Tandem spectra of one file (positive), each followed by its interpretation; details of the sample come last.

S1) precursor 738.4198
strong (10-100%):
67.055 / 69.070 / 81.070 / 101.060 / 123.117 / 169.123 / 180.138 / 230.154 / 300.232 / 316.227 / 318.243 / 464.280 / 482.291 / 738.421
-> Formula candidates: C42H60NO10+ 0.66. Top candidate: [M+H]+ of C42H59NO10. If C42H60NO10+: fragment formulas: 482.291 C29H40NO5+, 464.280 C29H38NO4+, 318.243 C20H32NO2+, 316.227 C20H30NO2+, 300.232 C20H30NO+, 230.154 C15H20NO+, 180.138 C11H18NO+, 169.123 C10H17O2+, 123.117 C9H15+, 101.060 C5H9O2+, 81.070 C6H9+, 69.070 C5H9+, 67.055 C5H7+. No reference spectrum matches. Eluted at 5.3 min.

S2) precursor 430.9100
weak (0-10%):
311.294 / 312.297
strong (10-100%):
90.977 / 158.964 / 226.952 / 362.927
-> Reads as inorganic or metal-containing ion. (p = 0.80). Eluted at 7.0 min.

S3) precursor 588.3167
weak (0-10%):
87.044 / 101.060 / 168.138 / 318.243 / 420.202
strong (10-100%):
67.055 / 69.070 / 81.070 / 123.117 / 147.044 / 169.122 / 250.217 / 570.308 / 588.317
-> Best ion formula, uncertain: C32H46NO9+. (p = 0.78). Eluted at 5.3 min.
Peak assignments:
  67.055 C5H7+
  69.070 C5H9+
  81.070 C6H9+
  87.044 C4H7O2+
  101.060 C5H9O2+
  123.117 C9H15+
  147.044 C9H7O2+
  169.122 C10H17O2+
  250.217 C16H28NO+
  318.243 C20H32NO2+
  420.202 C22H30NO7+
  570.308 C32H44NO8+ (loss of H2O)
  588.317 C32H46NO9+ precursor

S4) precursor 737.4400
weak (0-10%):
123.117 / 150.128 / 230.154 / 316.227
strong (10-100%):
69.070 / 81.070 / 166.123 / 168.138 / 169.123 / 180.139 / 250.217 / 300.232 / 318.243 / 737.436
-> Low-mass fragments fit 169.123 C10H17O2+, 166.123 C10H16NO+, 150.128 C10H16N+, 123.117 C9H15+, 81.070 C6H9+, 69.070 C5H9+. No confident formula. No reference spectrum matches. Eluted at 5.1 min.

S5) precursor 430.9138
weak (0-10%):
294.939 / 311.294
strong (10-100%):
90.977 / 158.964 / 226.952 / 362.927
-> Reads as inorganic or metal-containing ion. (p = 0.80). Eluted at 6.7 min.

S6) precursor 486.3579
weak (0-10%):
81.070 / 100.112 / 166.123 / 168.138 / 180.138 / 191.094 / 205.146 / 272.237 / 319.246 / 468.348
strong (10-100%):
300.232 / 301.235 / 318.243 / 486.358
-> Best ion formula, uncertain: C30H48NO4+. (p = 0.82). Eluted at 5.3 min.
Peak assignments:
  81.070 C6H9+
  100.112 C6H14N+
  166.123 C10H16NO+
  180.138 C11H18NO+
  191.094 C11H13NO2+•
  205.146 C13H19NO+•
  272.237 C19H30N+
  300.232 C20H30NO+
  318.243 C20H32NO2+
  468.348 C30H46NO3+ (loss of H2O)
  486.358 C30H48NO4+ precursor

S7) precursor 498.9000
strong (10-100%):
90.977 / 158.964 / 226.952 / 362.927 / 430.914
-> Reads as inorganic or metal-containing ion. (p = 0.80). Eluted at 7.1 min.

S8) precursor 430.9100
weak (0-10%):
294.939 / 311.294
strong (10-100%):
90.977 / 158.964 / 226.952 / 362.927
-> Reads as inorganic or metal-containing ion. (p = 0.80). Eluted at 6.7 min.

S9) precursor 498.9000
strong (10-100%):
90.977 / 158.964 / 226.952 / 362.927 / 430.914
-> Reads as inorganic or metal-containing ion. (p = 0.80). Eluted at 7.1 min.

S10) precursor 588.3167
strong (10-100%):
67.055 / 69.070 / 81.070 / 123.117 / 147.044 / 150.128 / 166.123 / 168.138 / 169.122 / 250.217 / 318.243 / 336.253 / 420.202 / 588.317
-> Best ion formula, uncertain: C32H46NO9+. (p = 0.78). Eluted at 5.0 min.
Peak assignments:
  67.055 C5H7+
  69.070 C5H9+
  81.070 C6H9+
  123.117 C9H15+
  147.044 C9H7O2+
  150.128 C10H16N+
  166.123 C10H16NO+
  169.122 C10H17O2+
  250.217 C16H28NO+
  318.243 C20H32NO2+
  336.253 C20H34NO3+
  420.202 C22H30NO7+
  588.317 C32H46NO9+ precursor

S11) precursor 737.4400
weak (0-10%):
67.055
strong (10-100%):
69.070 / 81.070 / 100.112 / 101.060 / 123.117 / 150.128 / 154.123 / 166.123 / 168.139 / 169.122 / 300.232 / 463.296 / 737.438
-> Low-mass fragments fit 169.122 C10H17O2+, 166.123 C10H16NO+, 154.123 C9H16NO+, 150.128 C10H16N+, 123.117 C9H15+, 101.060 C5H9O2+, 100.112 C6H14N+, 81.070 C6H9+, 69.070 C5H9+, 67.055 C5H7+. Formula candidates: C39H65N2O9S+ 0.12. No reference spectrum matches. Eluted at 4.9 min.

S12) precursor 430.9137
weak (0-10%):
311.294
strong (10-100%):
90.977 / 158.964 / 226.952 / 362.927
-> Reads as inorganic or metal-containing ion. (p = 0.80). Eluted at 6.8 min.

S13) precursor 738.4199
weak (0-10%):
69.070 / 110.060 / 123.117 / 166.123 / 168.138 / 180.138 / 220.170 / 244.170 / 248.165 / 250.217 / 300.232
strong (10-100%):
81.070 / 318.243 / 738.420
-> Low-mass fragments fit 166.123 C10H16NO+, 110.060 C6H8NO+, 81.070 C6H9+, 69.070 C5H9+. Formula candidates: C42H60NO10+ 0.45. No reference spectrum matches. Eluted at 5.2 min.

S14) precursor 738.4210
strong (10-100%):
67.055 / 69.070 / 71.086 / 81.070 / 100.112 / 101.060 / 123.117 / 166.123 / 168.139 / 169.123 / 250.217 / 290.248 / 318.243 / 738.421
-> Formula candidates: C42H60NO10+ 0.70. Top candidate: [M+H]+ of C42H59NO10. If C42H60NO10+: fragments: 318.243 C20H32NO2+, 290.248 C19H32NO+, 250.217 C16H28NO+, 169.123 C10H17O2+, 166.123 C10H16NO+, 123.117 C9H15+, 101.060 C5H9O2+, 100.112 C6H14N+, 81.070 C6H9+, 71.086 C5H11+, 69.070 C5H9+, 67.055 C5H7+. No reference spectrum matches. Eluted at 5.6 min.

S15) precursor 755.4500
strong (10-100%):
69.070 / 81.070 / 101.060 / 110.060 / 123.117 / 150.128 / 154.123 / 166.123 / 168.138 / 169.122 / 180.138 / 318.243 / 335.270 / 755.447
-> Low-mass fragments fit 169.122 C10H17O2+, 166.123 C10H16NO+, 154.123 C9H16NO+, 150.128 C10H16N+, 123.117 C9H15+, 110.060 C6H8NO+, 101.060 C5H9O2+, 81.070 C6H9+, 69.070 C5H9+. Formula candidates: C42H63N2O10+ 0.09. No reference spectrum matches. Eluted at 5.0 min.

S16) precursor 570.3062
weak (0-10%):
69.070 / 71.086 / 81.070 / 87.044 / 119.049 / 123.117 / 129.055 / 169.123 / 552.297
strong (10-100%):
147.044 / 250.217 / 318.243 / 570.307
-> Best ion formula, uncertain: C32H44NO8+. (p = 0.86). Eluted at 5.3 min.
Peak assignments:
  69.070 C5H9+
  71.086 C5H11+
  81.070 C6H9+
  87.044 C4H7O2+
  119.049 C8H7O+
  123.117 C9H15+
  129.055 C6H9O3+
  147.044 C9H7O2+
  169.123 C10H17O2+
  250.217 C16H28NO+
  318.243 C20H32NO2+
  552.297 C32H42NO7+ (loss of H2O)
  570.307 C32H44NO8+ precursor

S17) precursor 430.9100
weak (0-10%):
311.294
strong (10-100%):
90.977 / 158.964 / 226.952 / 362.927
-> Reads as inorganic or metal-containing ion. (p = 0.80). Eluted at 7.1 min.

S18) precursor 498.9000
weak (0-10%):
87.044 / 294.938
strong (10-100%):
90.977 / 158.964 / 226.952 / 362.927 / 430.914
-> Reads as inorganic or metal-containing ion. (p = 0.80). Eluted at 7.0 min.

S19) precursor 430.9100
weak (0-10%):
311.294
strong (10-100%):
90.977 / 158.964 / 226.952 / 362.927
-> Reads as inorganic or metal-containing ion. (p = 0.80). Eluted at 7.0 min.

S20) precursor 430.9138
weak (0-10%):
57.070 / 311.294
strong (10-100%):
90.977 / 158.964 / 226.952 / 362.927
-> Reads as inorganic or metal-containing ion. (p = 0.80). Eluted at 6.9 min.

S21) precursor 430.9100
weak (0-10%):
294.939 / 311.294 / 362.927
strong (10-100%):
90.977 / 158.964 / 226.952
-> Reads as inorganic or metal-containing ion. (p = 0.80). Eluted at 7.1 min.

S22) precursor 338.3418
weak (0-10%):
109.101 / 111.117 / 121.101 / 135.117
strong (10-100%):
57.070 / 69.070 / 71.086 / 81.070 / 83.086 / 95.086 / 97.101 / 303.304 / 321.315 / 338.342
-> C22H44NO+; most likely C22H43NO as [M+H]+. No structure assigned. Class: Fatty Acyls. (p = 0.95). Eluted at 6.1 min.
Peak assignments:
  57.070 C4H9+
  69.070 C5H9+
  71.086 C5H11+
  81.070 C6H9+
  83.086 C6H11+
  95.086 C7H11+
  97.101 C7H13+
  109.101 C8H13+
  111.117 C8H15+
  121.101 C9H13+
  135.117 C10H15+
  303.304 C22H39+ (loss of H2O + NH3)
  321.315 C22H41O+ (loss of NH3)
  338.342 C22H44NO+ precursor

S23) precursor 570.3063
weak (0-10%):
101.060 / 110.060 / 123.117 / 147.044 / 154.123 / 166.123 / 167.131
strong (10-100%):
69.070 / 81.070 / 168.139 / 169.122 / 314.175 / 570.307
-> Best ion formula, uncertain: C32H44NO8+. (p = 0.77). Eluted at 4.9 min.
Peak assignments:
  69.070 C5H9+
  81.070 C6H9+
  101.060 C5H9O2+
  110.060 C6H8NO+
  123.117 C9H15+
  147.044 C9H7O2+
  154.123 C9H16NO+
  166.123 C10H16NO+
  169.122 C10H17O2+
  314.175 C19H24NO3+
  570.307 C32H44NO8+ precursor

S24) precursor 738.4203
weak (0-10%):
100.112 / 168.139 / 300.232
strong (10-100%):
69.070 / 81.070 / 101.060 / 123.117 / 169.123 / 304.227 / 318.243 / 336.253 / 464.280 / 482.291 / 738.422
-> Formula candidates: C42H60NO10+ 0.70. Top candidate: [M+H]+ of C42H59NO10. If C42H60NO10+: assigned ions: 482.291 C29H40NO5+, 464.280 C29H38NO4+, 336.253 C20H34NO3+, 318.243 C20H32NO2+, 304.227 C19H30NO2+, 300.232 C20H30NO+, 169.123 C10H17O2+, 123.117 C9H15+, 101.060 C5H9O2+, 100.112 C6H14N+, 81.070 C6H9+, 69.070 C5H9+. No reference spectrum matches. Eluted at 5.4 min.

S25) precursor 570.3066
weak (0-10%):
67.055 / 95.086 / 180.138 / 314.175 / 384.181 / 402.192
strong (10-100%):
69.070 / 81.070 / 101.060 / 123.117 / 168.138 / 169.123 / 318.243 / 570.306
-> Best ion formula, uncertain: C32H44NO8+. (p = 0.77). Eluted at 5.0 min.
Peak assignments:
  67.055 C5H7+
  69.070 C5H9+
  81.070 C6H9+
  95.086 C7H11+
  101.060 C5H9O2+
  123.117 C9H15+
  169.123 C10H17O2+
  180.138 C11H18NO+
  314.175 C19H24NO3+
  318.243 C20H32NO2+
  384.181 C22H26NO5+
  402.192 C22H28NO6+
  570.306 C32H44NO8+ precursor

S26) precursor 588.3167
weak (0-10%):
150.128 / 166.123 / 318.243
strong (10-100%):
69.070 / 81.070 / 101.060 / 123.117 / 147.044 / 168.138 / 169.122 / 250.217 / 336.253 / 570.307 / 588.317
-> Best ion formula, uncertain: C32H46NO9+. (p = 0.78). Eluted at 4.9 min.
Peak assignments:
  69.070 C5H9+
  81.070 C6H9+
  101.060 C5H9O2+
  123.117 C9H15+
  147.044 C9H7O2+
  150.128 C10H16N+
  166.123 C10H16NO+
  169.122 C10H17O2+
  250.217 C16H28NO+
  318.243 C20H32NO2+
  336.253 C20H34NO3+
  570.307 C32H44NO8+ (loss of H2O)
  588.317 C32H46NO9+ precursor

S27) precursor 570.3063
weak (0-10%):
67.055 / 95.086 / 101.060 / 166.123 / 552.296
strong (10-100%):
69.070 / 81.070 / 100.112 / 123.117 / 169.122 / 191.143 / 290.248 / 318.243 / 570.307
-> Best ion formula, uncertain: C32H44NO8+. A better scan would help confirm this. (p = 0.84). Eluted at 5.1 min.
Peak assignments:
  67.055 C5H7+
  69.070 C5H9+
  81.070 C6H9+
  95.086 C7H11+
  100.112 C6H14N+
  101.060 C5H9O2+
  123.117 C9H15+
  166.123 C10H16NO+
  169.122 C10H17O2+
  191.143 C13H19O+
  290.248 C19H32NO+
  318.243 C20H32NO2+
  552.296 C32H42NO7+ (loss of H2O)
  570.307 C32H44NO8+ precursor

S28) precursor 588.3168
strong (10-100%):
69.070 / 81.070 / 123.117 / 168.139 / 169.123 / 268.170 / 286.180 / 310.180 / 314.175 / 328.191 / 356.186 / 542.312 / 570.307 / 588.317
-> Best ion formula, uncertain: C32H46NO9+. (p = 0.65). Eluted at 4.8 min.
Peak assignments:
  69.070 C5H9+
  81.070 C6H9+
  123.117 C9H15+
  169.123 C10H17O2+
  268.170 C18H22NO+
  286.180 C18H24NO2+
  310.180 C20H24NO2+
  314.175 C19H24NO3+
  328.191 C20H26NO3+
  356.186 C21H26NO4+
  542.312 C31H44NO7+ (loss of CH2O2)
  570.307 C32H44NO8+ (loss of H2O)
  588.317 C32H46NO9+ precursor

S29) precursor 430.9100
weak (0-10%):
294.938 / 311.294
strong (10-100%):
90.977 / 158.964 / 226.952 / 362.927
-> Reads as inorganic or metal-containing ion. (p = 0.80). Eluted at 6.6 min.

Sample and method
Organism or sample type: Methylobacter tundripaludum
MS platform: Q-Exactive
Study design: Non-targeted MS/MS screening of natural products from the methanotroph Methylobacter tundripaludum. Wild type, a knockout mutant and 15N-labelled cultures were analysed, along with chromatographic fractions for structure elucidation.
Preparation in this study: Q-Exactive LC-MS/MS with collision energy 15 or stepped; HPLC fractions of extract re-analysed.
Dataset: Methylobacter Natural Product Discovery
MassIVE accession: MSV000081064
